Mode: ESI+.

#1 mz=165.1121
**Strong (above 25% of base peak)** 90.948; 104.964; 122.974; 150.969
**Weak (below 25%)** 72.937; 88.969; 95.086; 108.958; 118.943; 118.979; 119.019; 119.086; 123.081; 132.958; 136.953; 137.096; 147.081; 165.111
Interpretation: No annotation. Elutes at 8.8 min.

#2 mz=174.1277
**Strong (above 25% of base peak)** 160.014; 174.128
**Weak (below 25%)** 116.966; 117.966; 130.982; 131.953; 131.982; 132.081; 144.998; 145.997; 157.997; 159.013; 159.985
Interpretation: Tentative composition C12H16N+. Another ion of the same compound would help confirm this. Much of the strong signal is not assigned to this ion. Elutes at 8.8 min.

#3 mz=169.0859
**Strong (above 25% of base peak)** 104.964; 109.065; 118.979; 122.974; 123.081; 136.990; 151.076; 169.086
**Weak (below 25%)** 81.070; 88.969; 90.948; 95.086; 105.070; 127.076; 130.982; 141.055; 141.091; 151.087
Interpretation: Likely formula C9H12O3 ([M+H]+, ion C9H13O3+). Elutes at 8.8 min.

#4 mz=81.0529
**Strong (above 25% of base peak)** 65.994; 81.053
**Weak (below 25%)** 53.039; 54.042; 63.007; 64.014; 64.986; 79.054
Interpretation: Tentative composition C5H6N+. The selected precursor is its M+1 isotope peak. Elutes at 8.8 min.

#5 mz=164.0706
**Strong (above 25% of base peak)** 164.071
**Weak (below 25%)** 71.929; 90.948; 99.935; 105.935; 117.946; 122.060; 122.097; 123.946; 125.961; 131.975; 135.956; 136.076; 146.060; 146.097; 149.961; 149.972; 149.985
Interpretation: Likely formula C9H9NO2 ([M+H]+, ion C9H10NO2+). Elutes at 8.8 min.

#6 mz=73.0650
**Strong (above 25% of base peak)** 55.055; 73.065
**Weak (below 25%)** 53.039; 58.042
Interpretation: Likely formula C4H8O ([M+H]+, ion C4H9O+). Elutes at 8.8 min.
Peak assignments: 73.065 = C4H9O+ (precursor) | 55.055 = C4H7+
Candidates for C4H8O [M+H]+, with the chance of each: Butanone, CCC(C)=O, p=0.47 | 2-methylpropanal, CC(C)C=O, p=0.11 | not listed, p=0.42

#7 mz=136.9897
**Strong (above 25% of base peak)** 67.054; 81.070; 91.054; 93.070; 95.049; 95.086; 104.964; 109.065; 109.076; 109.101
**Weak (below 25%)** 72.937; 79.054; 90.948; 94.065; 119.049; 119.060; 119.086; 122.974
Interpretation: Mass differences fit CH4O to 104.964, C2H6O to 90.948. Elutes at 8.9 min.

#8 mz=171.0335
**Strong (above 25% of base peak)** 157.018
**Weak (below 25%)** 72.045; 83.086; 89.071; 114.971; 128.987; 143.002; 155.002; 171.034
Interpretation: Reads as calcium adduct ion (CaC7H10NNa+). Elutes at 8.9 min.

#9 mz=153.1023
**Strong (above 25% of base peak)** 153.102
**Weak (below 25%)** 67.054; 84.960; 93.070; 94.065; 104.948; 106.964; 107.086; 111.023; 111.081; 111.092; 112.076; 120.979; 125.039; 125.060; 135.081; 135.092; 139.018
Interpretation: Tentative composition C8H13N2O+. Elutes at 8.9 min.

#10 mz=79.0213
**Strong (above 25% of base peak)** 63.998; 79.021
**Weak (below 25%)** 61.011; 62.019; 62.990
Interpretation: Best structure, with high confidence: Dimethyl sulfoxide, C[S+](C)[O-] (C2H6OS, [M+H]+). Elutes at 8.9 min.
Peak assignments: 79.021 = C2H7OS+ (precursor) | 61.011 = C2H5S+
Candidates for C2H6OS [M+H]+, with the chance of each: Dimethyl sulfoxide, C[S+](C)[O-], p=0.90 | not listed, p=0.10

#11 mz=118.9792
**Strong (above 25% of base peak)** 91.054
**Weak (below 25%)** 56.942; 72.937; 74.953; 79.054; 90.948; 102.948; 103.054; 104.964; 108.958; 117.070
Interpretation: Mass differences fit C2H4 to 90.948. Elutes at 8.9 min.

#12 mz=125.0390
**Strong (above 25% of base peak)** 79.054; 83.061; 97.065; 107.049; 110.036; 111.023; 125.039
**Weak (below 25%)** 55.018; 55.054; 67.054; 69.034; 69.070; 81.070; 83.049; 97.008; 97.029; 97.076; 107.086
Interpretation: Mass differences fit C2H4 to 97.008. Elutes at 8.9 min.

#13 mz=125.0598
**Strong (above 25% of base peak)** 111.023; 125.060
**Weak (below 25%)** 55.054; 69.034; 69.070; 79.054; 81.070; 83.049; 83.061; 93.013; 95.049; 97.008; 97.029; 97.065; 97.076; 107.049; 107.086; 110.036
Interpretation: Ion formula C7H9O2+; adduct and structure open. Elutes at 8.9 min.
Peak assignments: 125.060 = C7H9O2+ (precursor) | 110.036 = C6H6O2+• | 107.049 = C7H7O+ | 97.065 = C6H9O+ | 97.029 = C5H5O2+ | 95.049 = C6H7O+ | 83.049 = C5H7O+ | 81.070 = C6H9+ | 79.054 = C6H7+ | 69.070 = C5H9+ | 69.034 = C4H5O+ | 55.054 = C4H7+

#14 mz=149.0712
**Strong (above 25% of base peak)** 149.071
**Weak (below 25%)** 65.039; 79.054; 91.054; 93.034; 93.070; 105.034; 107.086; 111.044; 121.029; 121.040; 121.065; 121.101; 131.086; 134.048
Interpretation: Ion formula C8H9N2O+; adduct and structure open. Elutes at 8.9 min.

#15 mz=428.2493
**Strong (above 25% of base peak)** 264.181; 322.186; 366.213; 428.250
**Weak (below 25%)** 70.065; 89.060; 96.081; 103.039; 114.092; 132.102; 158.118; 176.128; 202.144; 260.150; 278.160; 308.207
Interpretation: Tentative formulas, best first: C18H38NO10+ 0.67. Assuming C18H38NO10+: assigned ions: 366.213 C16H32NO8+, 322.186 C14H28NO7+, 308.207 C14H30NO6+, 278.160 C12H24NO6+, 264.181 C12H26NO5+, 202.144 C10H20NO3+, 158.118 C8H16NO2+, 103.039 C4H7O3+. Elutes at 9.0 min.

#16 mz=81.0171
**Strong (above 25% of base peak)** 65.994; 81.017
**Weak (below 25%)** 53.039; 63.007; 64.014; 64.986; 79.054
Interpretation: Mass differences fit H2O to 63.007. Elutes at 9.0 min.

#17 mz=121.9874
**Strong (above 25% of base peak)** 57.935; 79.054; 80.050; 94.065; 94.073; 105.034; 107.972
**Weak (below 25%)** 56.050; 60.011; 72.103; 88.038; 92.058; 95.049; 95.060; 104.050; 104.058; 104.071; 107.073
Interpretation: Unassigned. Elutes at 9.0 min.

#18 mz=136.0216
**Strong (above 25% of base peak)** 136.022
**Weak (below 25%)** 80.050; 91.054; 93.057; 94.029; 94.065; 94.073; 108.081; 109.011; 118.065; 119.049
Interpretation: Tentative composition C7H6NS+. Elutes at 9.0 min.

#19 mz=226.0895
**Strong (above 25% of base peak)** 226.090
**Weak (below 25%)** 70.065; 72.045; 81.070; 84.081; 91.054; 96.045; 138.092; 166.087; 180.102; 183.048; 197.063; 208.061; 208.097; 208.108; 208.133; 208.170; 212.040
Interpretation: Tentative composition C11H16NO2S+. This spectrum alone may not be enough to confirm it. Elutes at 9.0 min.
Peak assignments: 226.090 = C11H16NO2S+ (precursor) | 197.063 = C10H13O2S+ | 183.048 = C9H11O2S+ | 180.102 = C10H14NO2+ | 166.087 = C9H12NO2+ | 138.092 = C8H12NO+ | 96.045 = C5H6NO+ | 91.054 = C7H7+ | 84.081 = C5H10N+ | 81.070 = C6H9+ | 72.045 = C3H6NO+ | 70.065 = C4H8N+
Candidates for C11H15NO2S [M+H]+, with the chance of each: CS(=O)CCNC(=O)Cc1ccccc1 (in silico), p=0.12 | not listed, p=0.88

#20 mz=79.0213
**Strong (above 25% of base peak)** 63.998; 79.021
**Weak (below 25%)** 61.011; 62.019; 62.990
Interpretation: Best structure, with high confidence: Dimethyl sulfoxide, C[S+](C)[O-] (C2H6OS, [M+H]+). Elutes at 9.1 min.
Peak assignments: 79.021 = C2H7OS+ (precursor) | 61.011 = C2H5S+
Candidates for C2H6OS [M+H]+, with the chance of each: Dimethyl sulfoxide, C[S+](C)[O-], p=0.90 | not listed, p=0.10

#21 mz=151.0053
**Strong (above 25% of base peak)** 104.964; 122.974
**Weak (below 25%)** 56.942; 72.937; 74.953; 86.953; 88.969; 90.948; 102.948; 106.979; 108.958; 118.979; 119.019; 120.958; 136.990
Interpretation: Likely inorganic or metal-containing ion. Elutes at 9.1 min.

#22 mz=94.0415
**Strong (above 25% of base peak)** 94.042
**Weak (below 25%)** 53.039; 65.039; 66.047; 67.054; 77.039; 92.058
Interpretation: Mass differences fit CO to 66.047. Low-mass fragments fit 77.039 C6H5+, 65.039 C5H5+, 53.039 C4H5+. Elutes at 9.1 min.

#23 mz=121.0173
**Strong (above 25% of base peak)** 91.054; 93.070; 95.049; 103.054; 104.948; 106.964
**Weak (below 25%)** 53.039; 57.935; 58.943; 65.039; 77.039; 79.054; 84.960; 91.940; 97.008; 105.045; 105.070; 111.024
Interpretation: No confident match or formula. Elutes at 9.1 min.

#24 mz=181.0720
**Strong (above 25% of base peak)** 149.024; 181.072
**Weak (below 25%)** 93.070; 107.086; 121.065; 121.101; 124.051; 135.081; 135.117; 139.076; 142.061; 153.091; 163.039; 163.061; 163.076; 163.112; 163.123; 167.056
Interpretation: Likely formula C7H8N4O2 ([M+H]+, ion C7H9N4O2+). Elutes at 9.1 min.

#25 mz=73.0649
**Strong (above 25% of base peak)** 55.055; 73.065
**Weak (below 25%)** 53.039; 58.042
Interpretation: Likely formula C4H8O ([M+H]+, ion C4H9O+). Elutes at 9.1 min.
Peak assignments: 73.065 = C4H9O+ (precursor) | 55.055 = C4H7+
Candidates for C4H8O [M+H]+, with the chance of each: Butanone, CCC(C)=O, p=0.47 | 2-methylpropanal, CC(C)C=O, p=0.11 | not listed, p=0.42

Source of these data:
Acquired on: Q Exactive HF
Study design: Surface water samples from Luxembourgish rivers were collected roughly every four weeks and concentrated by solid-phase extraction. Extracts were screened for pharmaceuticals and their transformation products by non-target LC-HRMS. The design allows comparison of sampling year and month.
Material: river surface water
Setting: river, Luxembourg monitoring
Method: LC-HRMS Q Exactive HF, positive mode
Extract: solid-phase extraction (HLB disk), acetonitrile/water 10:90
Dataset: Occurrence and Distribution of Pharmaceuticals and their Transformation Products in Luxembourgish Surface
